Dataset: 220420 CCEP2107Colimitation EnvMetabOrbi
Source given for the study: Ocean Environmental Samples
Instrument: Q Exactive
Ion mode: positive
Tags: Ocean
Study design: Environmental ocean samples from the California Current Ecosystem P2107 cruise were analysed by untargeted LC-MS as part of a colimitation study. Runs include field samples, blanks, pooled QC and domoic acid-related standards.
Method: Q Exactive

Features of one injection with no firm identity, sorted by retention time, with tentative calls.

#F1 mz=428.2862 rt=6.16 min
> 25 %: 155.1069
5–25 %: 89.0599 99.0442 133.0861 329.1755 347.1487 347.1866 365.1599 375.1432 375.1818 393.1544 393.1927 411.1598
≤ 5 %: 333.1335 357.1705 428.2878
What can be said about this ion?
C19H42NO9+; most likely C19H38O9 as [M+NH4]+. No structure assigned.
Assigned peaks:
89.0599 = C4H9O2+
99.0442 = C5H7O2+
133.0861 = C6H13O3+
155.1069 = C9H15O2+
428.2878 = C19H42NO9+ (precursor)

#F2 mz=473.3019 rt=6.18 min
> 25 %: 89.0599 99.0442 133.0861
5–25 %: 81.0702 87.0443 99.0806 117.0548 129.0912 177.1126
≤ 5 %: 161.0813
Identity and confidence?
Fragments with one fitting formula: 133.0861 C6H13O3+, 129.0912 C7H13O2+, 117.0548 C5H9O3+, 99.0806 C6H11O+, 99.0442 C5H7O2+, 89.0599 C4H9O2+, 87.0443 C4H7O2+, 81.0702 C6H9+. Often a marker: 133.0861 (polyethylene glycol unit), 89.0599 (polyethylene glycol unit); isomers are possible. Ranked ion formulas (unconfirmed): C25H46O6P+, score 0.09.

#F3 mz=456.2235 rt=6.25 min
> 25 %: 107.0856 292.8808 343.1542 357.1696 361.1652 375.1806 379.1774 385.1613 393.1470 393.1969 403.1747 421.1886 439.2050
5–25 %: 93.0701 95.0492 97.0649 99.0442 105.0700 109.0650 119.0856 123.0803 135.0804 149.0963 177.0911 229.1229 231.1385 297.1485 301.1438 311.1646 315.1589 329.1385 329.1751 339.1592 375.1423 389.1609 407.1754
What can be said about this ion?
C22H34NO9+; most likely C22H30O9 as [M+NH4]+. No structure assigned.
Assigned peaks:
93.0701 = C7H9+
95.0492 = C6H7O+
97.0649 = C6H9O+
99.0442 = C5H7O2+
105.0700 = C8H9+
107.0856 = C8H11+
109.0650 = C7H9O+
119.0856 = C9H11+
123.0803 = C8H11O+
135.0804 = C9H11O+
149.0963 = C10H13O+
177.0911 = C11H13O2+
229.1229 = C15H17O2+
231.1385 = C15H19O2+
297.1485 = C19H21O3+
311.1646 = C20H23O3+
315.1589 = C19H23O4+
329.1385 = C19H21O5+
329.1751 = C20H25O4+
339.1592 = C21H23O4+
343.1542 = C20H23O5+
357.1696 = C21H25O5+ (CH9NO4 lost)
361.1652 = C20H25O6+ (C2H9NO3 lost)
375.1806 = C21H27O6+ (CH7NO3 lost)
389.1609 = C21H25O7+ (CH9NO2 lost)
403.1747 = C22H27O7+ (2 H2O + NH3 lost)

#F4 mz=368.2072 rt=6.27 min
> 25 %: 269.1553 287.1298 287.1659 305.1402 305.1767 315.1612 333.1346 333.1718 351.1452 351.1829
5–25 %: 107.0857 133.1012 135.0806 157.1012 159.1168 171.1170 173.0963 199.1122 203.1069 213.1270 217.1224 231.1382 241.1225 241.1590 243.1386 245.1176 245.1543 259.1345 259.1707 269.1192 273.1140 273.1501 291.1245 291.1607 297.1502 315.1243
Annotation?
Composition C19H30NO6+; not identified further. This scan alone may not settle the call.

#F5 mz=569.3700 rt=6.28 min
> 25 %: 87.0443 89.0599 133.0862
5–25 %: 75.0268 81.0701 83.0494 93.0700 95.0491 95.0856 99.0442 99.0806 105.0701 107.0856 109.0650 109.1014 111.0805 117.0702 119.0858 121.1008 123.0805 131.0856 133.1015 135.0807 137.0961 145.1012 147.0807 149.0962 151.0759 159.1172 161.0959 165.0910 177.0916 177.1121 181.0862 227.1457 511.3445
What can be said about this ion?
Fragments with one fitting formula: 161.0959 C11H13O+, 159.1172 C12H15+, 151.0759 C9H11O2+, 149.0962 C10H13O+, 137.0961 C9H13O+, 135.0807 C9H11O+, 133.1015 C10H13+, 133.0862 C6H13O3+, 131.0856 C10H11+, 123.0805 C8H11O+, 119.0858 C9H11+, 117.0702 C9H9+, 111.0805 C7H11O+, 109.1014 C8H13+, 109.0650 C7H9O+, 107.0856 C8H11+, 105.0701 C8H9+, 99.0806 C6H11O+, 99.0442 C5H7O2+, 95.0856 C7H11+, 95.0491 C6H7O+, 93.0700 C7H9+, 89.0599 C4H9O2+, 87.0443 C4H7O2+, 83.0494 C5H7O+, 81.0701 C6H9+. Often a marker: 133.0862 (polyethylene glycol unit), 89.0599 (polyethylene glycol unit); isomers are possible. Ranked ion formulas (unconfirmed): C31H53O9+, score 0.32. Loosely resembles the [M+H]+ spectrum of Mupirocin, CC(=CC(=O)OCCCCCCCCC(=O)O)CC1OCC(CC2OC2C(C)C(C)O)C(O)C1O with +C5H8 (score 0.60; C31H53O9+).

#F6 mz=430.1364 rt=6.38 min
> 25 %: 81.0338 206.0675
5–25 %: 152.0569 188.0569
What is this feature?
Fragments with one fitting formula: 81.0338 C5H5O+.

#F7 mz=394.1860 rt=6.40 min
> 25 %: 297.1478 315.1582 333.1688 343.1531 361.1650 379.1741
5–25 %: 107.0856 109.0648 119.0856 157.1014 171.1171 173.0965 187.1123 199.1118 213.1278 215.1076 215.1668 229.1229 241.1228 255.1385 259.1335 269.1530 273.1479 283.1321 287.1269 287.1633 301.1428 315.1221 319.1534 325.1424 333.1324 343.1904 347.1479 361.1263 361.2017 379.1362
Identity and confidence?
Tentative composition C20H28NO7+.

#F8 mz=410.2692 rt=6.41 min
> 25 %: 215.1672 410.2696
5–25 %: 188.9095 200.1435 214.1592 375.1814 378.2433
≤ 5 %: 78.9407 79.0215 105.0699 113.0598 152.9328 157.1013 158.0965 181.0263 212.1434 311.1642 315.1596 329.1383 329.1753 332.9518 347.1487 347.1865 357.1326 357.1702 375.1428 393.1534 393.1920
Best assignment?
[M+H]+ of C26H35NO3; a weak lead is COC(=O)C=C1CCC2C3CC=C4C=C(N5CCCC5)CCC4(C)C3C(=O)CC12C or something close to it.
Structure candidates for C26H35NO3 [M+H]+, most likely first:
COC(=O)C=C1CCC2C3CC=C4C=C(N5CCCC5)CCC4(C)C3C(=O)CC12C, p=16%
other, p=84%
Assigned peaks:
105.0699 = C8H9+
113.0598 = C6H9O2+
157.1013 = C12H13+
158.0965 = C11H12N+
200.1435 = C14H18N+
212.1434 = C15H18N+
214.1592 = C15H20N+
215.1672 = C15H21N+•
311.1642 = C20H23O3+ (C6H13N lost)
378.2433 = C25H32NO2+ (CH4O lost)
410.2696 = C26H36NO3+ (precursor)

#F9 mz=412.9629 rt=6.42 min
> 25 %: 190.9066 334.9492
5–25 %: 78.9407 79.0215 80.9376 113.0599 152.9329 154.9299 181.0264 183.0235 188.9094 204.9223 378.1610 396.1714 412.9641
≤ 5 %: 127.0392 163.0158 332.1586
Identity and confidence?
Reads as inorganic or metal-containing ion. This scan alone may not settle the call.

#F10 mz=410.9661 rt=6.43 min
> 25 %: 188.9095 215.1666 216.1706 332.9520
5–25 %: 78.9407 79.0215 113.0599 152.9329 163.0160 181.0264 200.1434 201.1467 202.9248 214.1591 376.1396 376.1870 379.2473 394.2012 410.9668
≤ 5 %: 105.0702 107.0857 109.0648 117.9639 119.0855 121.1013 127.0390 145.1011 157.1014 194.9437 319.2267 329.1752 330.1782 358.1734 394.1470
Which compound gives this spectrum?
Reads as inorganic or metal-containing ion. This scan alone may not settle the call.

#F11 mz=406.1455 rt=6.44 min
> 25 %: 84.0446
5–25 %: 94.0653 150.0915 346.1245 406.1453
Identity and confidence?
Fragments with one fitting formula: 150.0915 C9H12NO+, 94.0653 C6H8N+, 84.0446 C4H6NO+. Often a marker: 84.0446 (glutamate or glutamine fragment); isomers are possible. Ranked ion formulas (unconfirmed): C15H24N3O10+, score 0.33.

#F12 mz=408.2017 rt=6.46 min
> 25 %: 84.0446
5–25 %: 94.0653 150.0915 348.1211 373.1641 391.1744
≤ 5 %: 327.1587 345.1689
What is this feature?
Tentative composition C21H30NO7+.
Assigned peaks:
150.0915 = C9H12NO+
327.1587 = C20H23O4+ (CH7NO3 lost)
373.1641 = C21H25O6+ (H2O + NH3 lost)
391.1744 = C21H27O7+ (NH3 lost)

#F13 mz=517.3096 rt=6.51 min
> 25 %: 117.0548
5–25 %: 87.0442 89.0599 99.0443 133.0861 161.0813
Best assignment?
Fragments with one fitting formula: 161.0813 C7H13O4+, 133.0861 C6H13O3+, 117.0548 C5H9O3+, 99.0443 C5H7O2+, 89.0599 C4H9O2+, 87.0442 C4H7O2+. Often a marker: 133.0861 (polyethylene glycol unit), 89.0599 (polyethylene glycol unit); isomers are possible.

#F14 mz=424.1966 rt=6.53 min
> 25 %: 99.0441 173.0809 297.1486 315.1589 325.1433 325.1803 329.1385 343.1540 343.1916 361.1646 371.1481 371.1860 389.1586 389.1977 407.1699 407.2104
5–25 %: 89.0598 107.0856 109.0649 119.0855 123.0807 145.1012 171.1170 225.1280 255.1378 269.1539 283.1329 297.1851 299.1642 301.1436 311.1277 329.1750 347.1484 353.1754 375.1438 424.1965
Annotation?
C21H30NO8+; most likely C21H26O8 as [M+NH4]+. No structure assigned.
Assigned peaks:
89.0598 = C4H9O2+
99.0441 = C5H7O2+
107.0856 = C8H11+
109.0649 = C7H9O+
119.0855 = C9H11+
123.0807 = C8H11O+
171.1170 = C13H15+
173.0809 = C8H13O4+
225.1280 = C16H17O+
255.1378 = C17H19O2+
269.1539 = C18H21O2+
283.1329 = C18H19O3+
297.1486 = C19H21O3+
297.1851 = C20H25O2+
299.1642 = C19H23O3+
301.1436 = C18H21O4+
311.1277 = C19H19O4+
315.1589 = C19H23O4+
325.1433 = C20H21O4+ (CH9NO4 lost)
329.1385 = C19H21O5+ (C2H9NO3 lost)
329.1750 = C20H25O4+ (CH5NO4 lost)
343.1540 = C20H23O5+ (CH7NO3 lost)
347.1484 = C19H23O6+ (C2H7NO2 lost)
361.1646 = C20H25O6+ (CH5NO2 lost)
375.1438 = C20H23O7+ (CH7NO lost)
407.1699 = C21H27O8+ (NH3 lost)
424.1965 = C21H30NO8+ (precursor)

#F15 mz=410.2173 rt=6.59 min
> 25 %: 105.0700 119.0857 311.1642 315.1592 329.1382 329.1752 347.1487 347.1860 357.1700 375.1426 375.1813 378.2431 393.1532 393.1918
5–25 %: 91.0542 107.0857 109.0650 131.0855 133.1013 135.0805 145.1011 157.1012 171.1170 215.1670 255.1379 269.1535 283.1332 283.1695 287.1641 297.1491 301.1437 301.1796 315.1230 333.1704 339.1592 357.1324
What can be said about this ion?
Neutral losses: NH3 to 393.1918, H2O + NH3 to 375.1813. Fragments with one fitting formula: 171.1170 C13H15+, 157.1012 C12H13+, 135.0805 C9H11O+, 133.1013 C10H13+, 131.0855 C10H11+, 119.0857 C9H11+, 109.0650 C7H9O+, 107.0857 C8H11+, 105.0700 C8H9+, 91.0542 C7H7+. Often a marker: 91.0542 (benzyl or tropylium); isomers are possible.

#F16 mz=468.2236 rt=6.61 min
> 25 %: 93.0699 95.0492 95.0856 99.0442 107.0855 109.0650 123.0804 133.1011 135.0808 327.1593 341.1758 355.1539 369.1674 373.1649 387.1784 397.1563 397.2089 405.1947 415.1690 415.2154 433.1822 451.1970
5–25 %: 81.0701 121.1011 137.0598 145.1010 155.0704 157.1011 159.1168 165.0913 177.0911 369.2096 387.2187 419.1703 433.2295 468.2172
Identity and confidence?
Composition C23H34NO9+; not identified further.
Assigned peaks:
81.0701 = C6H9+
93.0699 = C7H9+
95.0492 = C6H7O+
95.0856 = C7H11+
99.0442 = C5H7O2+
107.0855 = C8H11+
109.0650 = C7H9O+
121.1011 = C9H13+
123.0804 = C8H11O+
133.1011 = C10H13+
135.0808 = C9H11O+
137.0598 = C8H9O2+
155.0704 = C8H11O3+
157.1011 = C12H13+
159.1168 = C12H15+
165.0913 = C10H13O2+
177.0911 = C11H13O2+
327.1593 = C20H23O4+
341.1758 = C21H25O4+
355.1539 = C21H23O5+
373.1649 = C21H25O6+ (C2H9NO3 lost)
397.2089 = C20H31NO7+•
419.1703 = C22H27O8+ (CH7NO lost)
451.1970 = C23H31O9+ (NH3 lost)
